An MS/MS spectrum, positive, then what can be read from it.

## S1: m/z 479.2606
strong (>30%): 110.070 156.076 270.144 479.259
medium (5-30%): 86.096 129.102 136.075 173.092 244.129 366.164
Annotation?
Tentative composition C22H35N6O6+. Another ion of the same compound would help confirm this. RT = 2.0 min.
Fragment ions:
  86.096: C5H12N+
  110.070: C5H8N3+
  129.102: C6H13N2O+
  136.075: C8H10NO+
  156.076: C6H10N3O2+
  173.092: C7H13N2O3+
  244.129: C10H18N3O4+
  270.144: C12H20N3O4+
  366.164: C17H24N3O6+
  479.259: C22H35N6O6+ (precursor)

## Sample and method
Study organism: Escherichia coli
Instrument: maXis 4G
Study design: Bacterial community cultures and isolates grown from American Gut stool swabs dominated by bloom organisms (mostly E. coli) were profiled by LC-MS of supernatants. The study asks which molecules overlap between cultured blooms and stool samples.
Material: culture supernatant
Extract: solid-phase extraction, methanol eluate
Medium: tryptic soy broth
Project: AMG Bloom Attack
Keywords: bacteria, cultures, bloom
